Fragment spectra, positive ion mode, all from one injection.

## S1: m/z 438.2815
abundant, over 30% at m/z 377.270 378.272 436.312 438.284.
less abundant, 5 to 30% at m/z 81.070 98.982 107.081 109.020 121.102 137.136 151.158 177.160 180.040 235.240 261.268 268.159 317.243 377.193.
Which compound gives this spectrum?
Low-mass fragments fit 121.102 C9H13+, 107.081 C3H11N2O2+, 81.070 C6H9+. Retention time: 7.5 min.

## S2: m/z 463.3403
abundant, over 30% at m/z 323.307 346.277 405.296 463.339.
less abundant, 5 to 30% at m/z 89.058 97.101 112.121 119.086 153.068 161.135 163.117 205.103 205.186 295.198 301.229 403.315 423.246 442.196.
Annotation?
Best ion formula, uncertain: C28H47O5+. A better scan would help confirm this. Much of the strong signal is not assigned to this ion. Retention time: 7.8 min.

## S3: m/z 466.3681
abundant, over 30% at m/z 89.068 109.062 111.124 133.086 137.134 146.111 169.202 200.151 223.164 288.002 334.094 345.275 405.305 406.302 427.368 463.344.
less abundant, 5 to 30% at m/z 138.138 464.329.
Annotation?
Not annotated. Retention time: 7.9 min.

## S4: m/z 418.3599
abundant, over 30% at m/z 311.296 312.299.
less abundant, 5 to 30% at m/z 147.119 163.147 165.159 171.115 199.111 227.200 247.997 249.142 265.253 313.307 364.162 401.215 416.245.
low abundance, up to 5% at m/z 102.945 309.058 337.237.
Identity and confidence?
Best ion formula, uncertain: C24H49O5+. What was isolated is the M+1 isotope of that ion. Retention time: 8.2 min.

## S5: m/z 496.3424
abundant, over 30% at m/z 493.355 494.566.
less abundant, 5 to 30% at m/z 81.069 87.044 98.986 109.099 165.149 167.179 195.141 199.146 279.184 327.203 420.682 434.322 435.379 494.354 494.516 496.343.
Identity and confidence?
Low-mass fragments fit 167.179 C12H23+, 87.044 C4H7O2+. Retention time: 8.5 min.

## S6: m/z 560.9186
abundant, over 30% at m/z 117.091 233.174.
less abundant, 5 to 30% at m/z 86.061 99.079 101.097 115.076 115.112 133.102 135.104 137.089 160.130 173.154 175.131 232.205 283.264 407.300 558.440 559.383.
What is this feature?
Low-mass fragments fit 173.154 C10H21O2+, 115.112 C7H15O+. Retention time: 8.6 min.

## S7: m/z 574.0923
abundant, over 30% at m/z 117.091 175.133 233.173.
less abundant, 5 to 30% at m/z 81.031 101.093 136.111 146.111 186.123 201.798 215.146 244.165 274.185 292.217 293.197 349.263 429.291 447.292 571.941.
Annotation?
Low-mass fragments fit 136.111 C9H14N+, 117.091 C6H13O2+. Retention time: 9.1 min.

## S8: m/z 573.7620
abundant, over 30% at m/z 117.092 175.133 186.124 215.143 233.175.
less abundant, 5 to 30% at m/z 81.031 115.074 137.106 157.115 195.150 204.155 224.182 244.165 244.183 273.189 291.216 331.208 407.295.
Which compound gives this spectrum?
Low-mass fragments fit 117.092 C6H13O2+. Retention time: 9.1 min.

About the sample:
Species: Homo sapiens
MS platform: maXis
Study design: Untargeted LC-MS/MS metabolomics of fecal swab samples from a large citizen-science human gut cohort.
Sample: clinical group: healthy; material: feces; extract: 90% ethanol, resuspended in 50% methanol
Data set: AmericanGut3K dataset
Accession: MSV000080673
